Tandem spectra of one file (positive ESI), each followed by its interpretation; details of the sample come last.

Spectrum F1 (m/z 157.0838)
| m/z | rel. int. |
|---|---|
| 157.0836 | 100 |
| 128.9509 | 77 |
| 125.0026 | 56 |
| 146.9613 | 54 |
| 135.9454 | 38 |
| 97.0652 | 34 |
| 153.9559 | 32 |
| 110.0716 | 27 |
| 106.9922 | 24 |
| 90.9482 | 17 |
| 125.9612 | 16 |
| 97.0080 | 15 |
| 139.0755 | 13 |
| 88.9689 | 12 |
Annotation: Tentative composition C6H14NaO3+. The call may need more than this one scan. Some main peaks are unassigned, so the spectrum may be mixed. Retention time: 50 s.

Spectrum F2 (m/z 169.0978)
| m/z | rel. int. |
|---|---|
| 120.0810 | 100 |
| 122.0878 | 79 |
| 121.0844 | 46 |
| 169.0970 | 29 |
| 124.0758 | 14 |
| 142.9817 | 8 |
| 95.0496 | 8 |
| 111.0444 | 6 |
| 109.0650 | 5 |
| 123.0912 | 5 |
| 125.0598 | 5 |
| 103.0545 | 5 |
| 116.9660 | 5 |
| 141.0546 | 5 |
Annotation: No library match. No formula scored well. Precursor loses CH3NO to 124.0758. Low-mass fragments fit 124.0758 C7H10NO+, 120.0810 C8H10N+, 111.0444 C6H7O2+, 109.0650 C7H9O+, 95.0496 C6H7O+. Retention time: 32 s.

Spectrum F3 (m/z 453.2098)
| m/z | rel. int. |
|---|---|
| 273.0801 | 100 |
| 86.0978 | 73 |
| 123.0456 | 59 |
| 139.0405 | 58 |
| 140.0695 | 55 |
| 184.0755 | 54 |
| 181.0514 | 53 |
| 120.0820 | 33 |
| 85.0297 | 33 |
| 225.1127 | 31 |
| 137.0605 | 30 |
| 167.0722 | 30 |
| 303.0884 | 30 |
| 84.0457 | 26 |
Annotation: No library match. No formula scored well. Low-mass fragments fit 137.0605 C8H9O2+. Retention time: 131 s.

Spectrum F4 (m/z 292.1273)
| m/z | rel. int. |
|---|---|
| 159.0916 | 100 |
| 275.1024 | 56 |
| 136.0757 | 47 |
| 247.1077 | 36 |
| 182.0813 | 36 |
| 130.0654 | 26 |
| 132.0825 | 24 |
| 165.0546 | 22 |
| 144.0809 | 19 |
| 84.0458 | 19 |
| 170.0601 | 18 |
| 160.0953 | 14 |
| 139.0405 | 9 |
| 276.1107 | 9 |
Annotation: [M+H]+ of C14H17N3O4; a weak lead is Trp-Ser, NC(Cc1c[nH]c2ccccc12)C(=O)NC(CO)C(=O)O or something close to it. Retention time: 45 s.
Ranked candidates for C14H17N3O4 [M+H]+: Trp-Ser, NC(Cc1c[nH]c2ccccc12)C(=O)NC(CO)C(=O)O 39%; NC(COC(=O)C(N)Cc1c[nH]c2ccccc12)C(=O)O 4%; not listed 57%
Fragment ions: m/z 130.0654 C9H8N+; m/z 136.0757 C8H10NO+; m/z 144.0809 C10H10N+; m/z 159.0916 C10H11N2+; m/z 165.0546 C9H9O3+; m/z 170.0601 C11H8NO+; m/z 182.0813 C9H12NO3+; m/z 247.1077 C13H15N2O3+; m/z 275.1024 C14H15N2O4+

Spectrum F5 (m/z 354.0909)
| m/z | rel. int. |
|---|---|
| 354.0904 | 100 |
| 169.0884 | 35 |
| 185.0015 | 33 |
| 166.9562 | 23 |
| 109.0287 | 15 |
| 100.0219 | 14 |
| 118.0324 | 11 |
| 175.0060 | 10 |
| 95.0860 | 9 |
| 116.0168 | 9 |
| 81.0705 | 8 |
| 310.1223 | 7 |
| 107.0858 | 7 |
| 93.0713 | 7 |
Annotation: C18H16N3O3S+; most likely C18H15N3O3S as [M+H]+. No structure assigned. Retention time: 252 s.
Ranked candidates for C18H15N3O3S [M+H]+: 4-[(4-anilinophenyl)diazenyl]benzenesulfonic acid, O=S(=O)(O)c1ccc(N=Nc2ccc(Nc3ccccc3)cc2)cc1 13%; 3-[(4-anilinophenyl)diazenyl]benzene-1-sulfonic acid, O=S(=O)(O)c1cccc(N=Nc2ccc(Nc3ccccc3)cc2)c1 12%; not listed 75%
Fragment ions: m/z 81.0705 C6H9+; m/z 100.0219 C4H6NS+; m/z 107.0858 C8H11+; m/z 109.0287 C6H5O2+; m/z 116.0168 C4H6NOS+; m/z 118.0324 C4H8NOS+; m/z 169.0884 C12H11N+•; m/z 185.0015 C6H5N2O3S+; m/z 354.0904 C18H16N3O3S+ precursor

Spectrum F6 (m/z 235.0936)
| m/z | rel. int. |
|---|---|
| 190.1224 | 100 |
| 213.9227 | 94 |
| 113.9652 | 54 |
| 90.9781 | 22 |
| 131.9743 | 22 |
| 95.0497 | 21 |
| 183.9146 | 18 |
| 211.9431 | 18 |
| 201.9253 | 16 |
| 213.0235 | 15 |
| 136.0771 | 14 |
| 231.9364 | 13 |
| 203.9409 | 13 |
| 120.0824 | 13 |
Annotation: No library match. No formula scored well. Low-mass fragments fit 95.0497 C6H7O+. Retention time: 86 s.

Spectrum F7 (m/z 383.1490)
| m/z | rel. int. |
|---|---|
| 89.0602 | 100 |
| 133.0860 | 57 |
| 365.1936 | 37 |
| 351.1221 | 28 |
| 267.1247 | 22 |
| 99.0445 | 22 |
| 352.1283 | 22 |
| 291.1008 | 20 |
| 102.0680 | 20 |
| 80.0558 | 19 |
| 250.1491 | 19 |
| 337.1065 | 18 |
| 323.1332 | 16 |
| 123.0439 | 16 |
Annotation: C22H23O6+; most likely C22H22O6 as [M+H]+. No structure assigned. Retention time: 164 s.
Fragment ions: m/z 99.0445 C5H7O2+; m/z 123.0439 C7H7O2+; m/z 291.1008 C19H15O3+; m/z 337.1065 C20H17O5+; m/z 351.1221 C21H19O5+

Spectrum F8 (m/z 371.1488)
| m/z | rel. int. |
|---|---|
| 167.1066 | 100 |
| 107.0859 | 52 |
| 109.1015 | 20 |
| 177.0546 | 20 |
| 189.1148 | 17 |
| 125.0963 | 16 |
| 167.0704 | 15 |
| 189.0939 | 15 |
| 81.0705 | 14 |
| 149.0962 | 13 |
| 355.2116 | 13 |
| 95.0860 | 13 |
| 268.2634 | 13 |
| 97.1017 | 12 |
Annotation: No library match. Ranked ion formulas (unconfirmed): C21H23O6+ (78% of fragment height). If C21H23O6+: assigned ions: 177.0546 C10H9O3+, 167.1066 C10H15O2+, 167.0704 C9H11O3+, 149.0962 C10H13O+, 125.0963 C8H13O+, 109.1015 C8H13+, 107.0859 C8H11+, 97.1017 C7H13+, 95.0860 C7H11+, 81.0705 C6H9+. Retention time: 263 s.

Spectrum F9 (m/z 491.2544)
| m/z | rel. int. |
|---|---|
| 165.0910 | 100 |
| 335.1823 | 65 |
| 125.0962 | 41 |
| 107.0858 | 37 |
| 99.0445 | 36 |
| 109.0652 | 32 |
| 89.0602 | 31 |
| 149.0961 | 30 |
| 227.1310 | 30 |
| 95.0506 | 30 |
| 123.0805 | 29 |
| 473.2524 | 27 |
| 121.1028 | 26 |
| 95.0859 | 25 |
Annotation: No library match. No formula scored well. Low-mass fragments fit 149.0961 C10H13O+, 125.0962 C8H13O+, 123.0805 C8H11O+, 109.0652 C7H9O+, 107.0858 C8H11+, 99.0445 C5H7O2+, 95.0859 C7H11+, 89.0602 C4H9O2+. Retention time: 223 s.

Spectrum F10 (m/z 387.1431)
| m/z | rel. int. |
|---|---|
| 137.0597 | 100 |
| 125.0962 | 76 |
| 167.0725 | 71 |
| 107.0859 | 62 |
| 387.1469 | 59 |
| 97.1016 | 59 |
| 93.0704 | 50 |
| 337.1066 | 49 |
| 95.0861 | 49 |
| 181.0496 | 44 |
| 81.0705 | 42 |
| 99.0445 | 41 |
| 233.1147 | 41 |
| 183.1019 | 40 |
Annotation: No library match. No formula scored well. Low-mass fragments fit 125.0962 C8H13O+, 107.0859 C8H11+, 99.0445 C5H7O2+, 97.1016 C7H13+, 95.0861 C7H11+, 93.0704 C7H9+, 81.0705 C6H9+. Retention time: 236 s.

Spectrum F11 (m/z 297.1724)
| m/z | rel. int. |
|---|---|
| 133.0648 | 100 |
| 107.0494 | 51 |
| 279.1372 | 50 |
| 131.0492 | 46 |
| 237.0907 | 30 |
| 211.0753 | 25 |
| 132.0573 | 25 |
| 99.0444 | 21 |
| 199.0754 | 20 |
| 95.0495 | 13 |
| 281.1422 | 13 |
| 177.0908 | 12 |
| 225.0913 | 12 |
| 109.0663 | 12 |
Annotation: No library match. No formula scored well. Low-mass fragments fit 107.0494 C7H7O+, 95.0495 C6H7O+. Retention time: 137 s.

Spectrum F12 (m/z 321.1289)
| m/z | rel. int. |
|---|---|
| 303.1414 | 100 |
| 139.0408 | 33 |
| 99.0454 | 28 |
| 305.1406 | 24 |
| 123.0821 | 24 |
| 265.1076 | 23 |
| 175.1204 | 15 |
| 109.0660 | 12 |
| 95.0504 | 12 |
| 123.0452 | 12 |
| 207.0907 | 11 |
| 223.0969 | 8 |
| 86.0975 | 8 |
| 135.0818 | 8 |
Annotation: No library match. No formula scored well. Retention time: 95 s.

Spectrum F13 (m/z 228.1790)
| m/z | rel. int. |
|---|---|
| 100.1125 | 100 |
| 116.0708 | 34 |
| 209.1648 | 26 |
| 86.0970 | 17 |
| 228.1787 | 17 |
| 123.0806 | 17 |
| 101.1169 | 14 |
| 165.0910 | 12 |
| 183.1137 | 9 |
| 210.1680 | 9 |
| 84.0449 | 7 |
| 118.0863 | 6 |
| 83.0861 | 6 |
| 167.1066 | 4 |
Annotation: C12H23N2O2+; most likely C12H22N2O2 as [M+H]+. No structure assigned. What was isolated is the M+1 isotope of that ion. Retention time: 80 s.

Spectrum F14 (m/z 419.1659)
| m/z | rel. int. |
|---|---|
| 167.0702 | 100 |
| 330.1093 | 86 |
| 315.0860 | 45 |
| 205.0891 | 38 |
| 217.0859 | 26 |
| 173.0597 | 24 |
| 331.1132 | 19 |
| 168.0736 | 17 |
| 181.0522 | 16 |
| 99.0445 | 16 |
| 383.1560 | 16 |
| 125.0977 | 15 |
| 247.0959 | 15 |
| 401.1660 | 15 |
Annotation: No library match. No formula scored well. Low-mass fragments fit 99.0445 C5H7O2+. Retention time: 207 s.

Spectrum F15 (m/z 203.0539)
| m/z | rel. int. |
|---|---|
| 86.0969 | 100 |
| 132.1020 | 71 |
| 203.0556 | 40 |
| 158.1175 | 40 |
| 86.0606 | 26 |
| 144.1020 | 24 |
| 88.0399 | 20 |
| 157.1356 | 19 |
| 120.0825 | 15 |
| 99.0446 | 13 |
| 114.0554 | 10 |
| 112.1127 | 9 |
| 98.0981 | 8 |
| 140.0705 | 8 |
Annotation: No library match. No formula scored well. Low-mass fragments fit 99.0446 C5H7O2+. Retention time: 32 s.

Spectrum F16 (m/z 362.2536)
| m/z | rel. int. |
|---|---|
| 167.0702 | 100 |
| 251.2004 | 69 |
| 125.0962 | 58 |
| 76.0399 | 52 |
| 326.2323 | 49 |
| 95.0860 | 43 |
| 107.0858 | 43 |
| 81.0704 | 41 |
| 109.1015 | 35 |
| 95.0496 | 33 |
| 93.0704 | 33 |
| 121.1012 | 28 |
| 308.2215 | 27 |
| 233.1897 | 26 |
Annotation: C18H36NO6+; most likely C18H35NO6 as [M+H]+. No structure assigned. Likely class: Carboxylic acids and derivatives. A better scan would help confirm this. Retention time: 180 s.
Ranked candidates for C18H35NO6 [M+H]+: O=C(O)CNC(=O)CCCCCCCC(O)C(O)CCCCCCO (in silico) 15%; not listed 85%
Fragment ions: m/z 76.0399 C2H6NO2+; m/z 81.0704 C6H9+; m/z 93.0704 C7H9+; m/z 95.0496 C6H7O+; m/z 95.0860 C7H11+; m/z 107.0858 C8H11+; m/z 109.1015 C8H13+; m/z 121.1012 C9H13+; m/z 125.0962 C8H13O+; m/z 167.0702 C9H11O3+; m/z 233.1897 C16H25O+; m/z 251.2004 C16H27O2+; m/z 308.2215 C18H30NO3+; m/z 326.2323 C18H32NO4+

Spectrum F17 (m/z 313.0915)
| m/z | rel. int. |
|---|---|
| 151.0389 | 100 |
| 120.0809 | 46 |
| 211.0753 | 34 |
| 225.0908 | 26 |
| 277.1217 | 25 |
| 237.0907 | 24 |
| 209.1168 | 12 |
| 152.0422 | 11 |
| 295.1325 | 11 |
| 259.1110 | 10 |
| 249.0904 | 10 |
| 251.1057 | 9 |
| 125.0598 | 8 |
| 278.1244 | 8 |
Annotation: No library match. No formula scored well. Precursor loses C6H10O5 to 151.0389. Low-mass fragments fit 125.0598 C7H9O2+, 120.0809 C8H10N+. Retention time: 146 s.

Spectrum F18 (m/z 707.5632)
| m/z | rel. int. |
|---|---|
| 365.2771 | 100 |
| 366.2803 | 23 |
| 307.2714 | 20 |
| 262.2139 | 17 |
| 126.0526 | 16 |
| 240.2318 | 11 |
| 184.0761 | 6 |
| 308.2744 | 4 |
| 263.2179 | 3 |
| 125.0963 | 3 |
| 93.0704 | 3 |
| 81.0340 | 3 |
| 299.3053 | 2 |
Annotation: Tentative composition C38H76N4NaO6+. Retention time: 259 s.
Fragment ions: m/z 126.0526 C4H9NNaO2+; m/z 184.0761 C12H10NO+; m/z 240.2318 C15H30NO+

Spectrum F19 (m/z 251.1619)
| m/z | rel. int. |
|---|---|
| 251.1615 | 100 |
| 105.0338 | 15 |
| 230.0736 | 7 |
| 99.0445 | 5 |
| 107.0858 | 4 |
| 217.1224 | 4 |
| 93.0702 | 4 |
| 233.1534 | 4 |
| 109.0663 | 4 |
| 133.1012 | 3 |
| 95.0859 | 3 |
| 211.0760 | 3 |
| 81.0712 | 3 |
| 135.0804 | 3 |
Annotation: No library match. No formula scored well. Low-mass fragments fit 99.0445 C5H7O2+, 95.0859 C7H11+. Retention time: 180 s.

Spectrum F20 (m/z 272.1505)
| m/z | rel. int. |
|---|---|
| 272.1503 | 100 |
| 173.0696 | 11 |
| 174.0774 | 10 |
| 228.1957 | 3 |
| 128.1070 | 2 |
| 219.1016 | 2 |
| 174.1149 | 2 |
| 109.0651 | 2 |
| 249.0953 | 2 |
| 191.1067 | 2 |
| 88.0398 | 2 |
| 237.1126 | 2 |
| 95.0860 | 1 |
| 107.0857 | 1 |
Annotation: Tentatively 1,N6-4-Oxo-(2E)-nonenal-adenine, CCCCCC(=O)Cc1cnc2c3[nH]cnc3ncn12 (C14H17N5O, [M+H]+). Retention time: 169 s.
Ranked candidates for C14H17N5O [M+H]+: 1,N6-4-Oxo-(2E)-nonenal-adenine, CCCCCC(=O)Cc1cnc2c3[nH]cnc3ncn12 65%; not listed 35%
Fragment ions: m/z 95.0860 C7H11+; m/z 107.0857 C8H11+; m/z 109.0651 C7H9O+; m/z 128.1070 C7H14NO+; m/z 173.0696 C8H7N5+•; m/z 174.0774 C8H8N5+; m/z 174.1149 C11H14N2+•; m/z 237.1126 C14H13N4+; m/z 272.1503 C14H18N5O+ precursor

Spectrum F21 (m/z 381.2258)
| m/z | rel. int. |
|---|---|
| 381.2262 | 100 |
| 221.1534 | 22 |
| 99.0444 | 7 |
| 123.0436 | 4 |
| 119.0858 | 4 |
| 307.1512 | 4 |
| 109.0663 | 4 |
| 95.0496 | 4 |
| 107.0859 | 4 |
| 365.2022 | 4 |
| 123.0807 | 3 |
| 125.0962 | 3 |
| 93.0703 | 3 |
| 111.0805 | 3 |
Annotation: Tentative composition C21H33O6+. Retention time: 181 s.
Fragment ions: m/z 93.0703 C7H9+; m/z 95.0496 C6H7O+; m/z 99.0444 C5H7O2+; m/z 107.0859 C8H11+; m/z 111.0805 C7H11O+; m/z 119.0858 C9H11+; m/z 123.0436 C7H7O2+; m/z 123.0807 C8H11O+; m/z 125.0962 C8H13O+; m/z 221.1534 C14H21O2+; m/z 381.2262 C21H33O6+ precursor

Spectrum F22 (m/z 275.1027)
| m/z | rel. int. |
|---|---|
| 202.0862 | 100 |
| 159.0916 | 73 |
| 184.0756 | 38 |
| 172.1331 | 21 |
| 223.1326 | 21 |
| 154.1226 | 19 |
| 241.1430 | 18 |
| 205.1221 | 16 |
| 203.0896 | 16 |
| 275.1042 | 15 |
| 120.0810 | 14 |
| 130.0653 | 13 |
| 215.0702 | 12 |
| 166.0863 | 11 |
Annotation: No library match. Ranked ion formulas (unconfirmed): C14H15N2O4+ (59% of fragment height). The first would be C14H14N2O4 as [M+H]+. If C14H15N2O4+: fragment formulas: 215.0702 C13H11O3+, 202.0862 C12H12NO2+, 184.0756 C12H10NO+, 166.0863 C9H12NO2+, 159.0916 C10H11N2+, 130.0653 C9H8N+, 120.0810 C8H10N+. Retention time: 131 s.

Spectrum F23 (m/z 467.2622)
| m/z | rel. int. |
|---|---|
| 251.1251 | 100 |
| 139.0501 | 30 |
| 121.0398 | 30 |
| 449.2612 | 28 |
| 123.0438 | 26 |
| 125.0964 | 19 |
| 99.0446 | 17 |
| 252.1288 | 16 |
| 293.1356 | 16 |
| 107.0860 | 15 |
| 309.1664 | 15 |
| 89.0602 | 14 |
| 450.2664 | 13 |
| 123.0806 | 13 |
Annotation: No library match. Ranked ion formulas (unconfirmed): C21H35N6O6+ (77% of fragment height). Low-mass fragments fit 139.0501 C6H7N2O2+, 125.0964 C8H13O+, 123.0806 C8H11O+, 107.0860 C8H11+, 99.0446 C5H7O2+, 89.0602 C4H9O2+. Retention time: 225 s.

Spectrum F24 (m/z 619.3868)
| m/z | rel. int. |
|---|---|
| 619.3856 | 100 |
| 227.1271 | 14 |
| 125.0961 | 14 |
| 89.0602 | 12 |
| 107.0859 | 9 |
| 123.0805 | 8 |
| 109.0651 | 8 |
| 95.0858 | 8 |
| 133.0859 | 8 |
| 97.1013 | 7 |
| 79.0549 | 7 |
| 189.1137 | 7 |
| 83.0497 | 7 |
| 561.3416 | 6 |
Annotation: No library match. No formula scored well. Low-mass fragments fit 133.0859 C6H13O3+, 125.0961 C8H13O+, 123.0805 C8H11O+, 109.0651 C7H9O+, 107.0859 C8H11+, 97.1013 C7H13+, 95.0858 C7H11+, 89.0602 C4H9O2+, 83.0497 C5H7O+, 79.0549 C6H7+. Retention time: 249 s.

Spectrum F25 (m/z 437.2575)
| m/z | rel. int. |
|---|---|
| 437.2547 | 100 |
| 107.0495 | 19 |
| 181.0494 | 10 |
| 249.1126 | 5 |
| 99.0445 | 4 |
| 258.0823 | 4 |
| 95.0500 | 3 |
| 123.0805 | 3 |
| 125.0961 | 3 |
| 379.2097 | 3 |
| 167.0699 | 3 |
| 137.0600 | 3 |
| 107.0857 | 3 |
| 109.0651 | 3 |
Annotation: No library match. No formula scored well. Low-mass fragments fit 125.0961 C8H13O+, 123.0805 C8H11O+, 109.0651 C7H9O+, 107.0857 C8H11+, 107.0495 C7H7O+, 99.0445 C5H7O2+, 95.0500 C6H7O+. Retention time: 176 s.

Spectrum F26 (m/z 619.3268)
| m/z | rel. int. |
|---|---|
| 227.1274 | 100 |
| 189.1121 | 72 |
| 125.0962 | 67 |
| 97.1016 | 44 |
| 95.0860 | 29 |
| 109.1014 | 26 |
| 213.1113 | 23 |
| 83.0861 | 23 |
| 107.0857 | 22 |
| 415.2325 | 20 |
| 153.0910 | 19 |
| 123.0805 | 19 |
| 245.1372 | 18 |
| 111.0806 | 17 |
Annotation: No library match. No formula scored well. Low-mass fragments fit 125.0962 C8H13O+, 123.0805 C8H11O+, 111.0806 C7H11O+, 109.1014 C8H13+, 107.0857 C8H11+, 97.1016 C7H13+, 95.0860 C7H11+, 83.0861 C6H11+. Retention time: 274 s.

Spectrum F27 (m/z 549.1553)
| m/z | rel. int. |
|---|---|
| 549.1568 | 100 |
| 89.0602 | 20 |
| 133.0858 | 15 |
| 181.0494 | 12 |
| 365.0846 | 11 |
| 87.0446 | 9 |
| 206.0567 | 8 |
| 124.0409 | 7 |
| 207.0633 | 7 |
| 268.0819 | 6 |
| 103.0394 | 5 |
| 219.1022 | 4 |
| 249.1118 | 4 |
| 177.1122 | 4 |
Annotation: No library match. No formula scored well. Low-mass fragments fit 103.0394 C4H7O3+, 89.0602 C4H9O2+, 87.0446 C4H7O2+. Retention time: 144 s.

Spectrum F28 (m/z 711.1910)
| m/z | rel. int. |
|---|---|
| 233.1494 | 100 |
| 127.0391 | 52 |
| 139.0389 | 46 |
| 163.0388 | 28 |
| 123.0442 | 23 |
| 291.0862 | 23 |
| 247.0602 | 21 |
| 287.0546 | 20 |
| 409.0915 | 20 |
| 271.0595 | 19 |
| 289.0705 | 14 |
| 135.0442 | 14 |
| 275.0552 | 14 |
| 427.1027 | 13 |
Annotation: C35H35O16+; most likely C35H34O16 as [M+H]+. No structure assigned. Likely class: Flavonoids. Retention time: 106 s.
Ranked candidates for C35H34O16 [M+H]+: Oc1cc(O)c2c(c1)OC(c1ccc(O)c(O)c1)C(OC1OCC(O)C(O)C1O)C2c1c(O)cc(O)c2c1OC(c1ccc(O)c(O)c1)C(O)C2 (in silico) 16%; Oc1cc(O)c2c(c1)OC(c1ccc(O)c(O)c1)C(O)C2c1c(OC2OCC(O)C(O)C2O)cc(O)c2c1OC(c1ccc(O)c(O)c1)C(O)C2 6%; not listed 78%
Fragment ions: m/z 123.0442 C7H7O2+; m/z 127.0391 C6H7O3+; m/z 135.0442 C8H7O2+; m/z 139.0389 C7H7O3+; m/z 163.0388 C9H7O3+; m/z 247.0602 C13H11O5+; m/z 271.0595 C15H11O5+; m/z 275.0552 C14H11O6+; m/z 287.0546 C15H11O6+; m/z 289.0705 C15H13O6+; m/z 291.0862 C15H15O6+; m/z 409.0915 C22H17O8+; m/z 427.1027 C22H19O9+

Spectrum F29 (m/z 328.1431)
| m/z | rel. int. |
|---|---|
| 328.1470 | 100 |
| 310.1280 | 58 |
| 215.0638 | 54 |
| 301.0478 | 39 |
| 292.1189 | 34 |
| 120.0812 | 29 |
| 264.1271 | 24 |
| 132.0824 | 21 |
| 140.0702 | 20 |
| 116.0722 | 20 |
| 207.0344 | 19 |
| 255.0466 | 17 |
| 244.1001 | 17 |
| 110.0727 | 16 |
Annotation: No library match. No formula scored well. Precursor loses CH2O2 + H2O to 264.1271. Low-mass fragments fit 120.0812 C8H10N+. Retention time: 41 s.

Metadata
Organism: Homo sapiens
Instrument: Q Exactive
Preparation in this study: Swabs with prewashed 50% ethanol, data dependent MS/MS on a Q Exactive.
Material: skin or object surface swab
Extract: 50% ethanol swab
Study: MS Group 4 Person 4.1 through 4.4
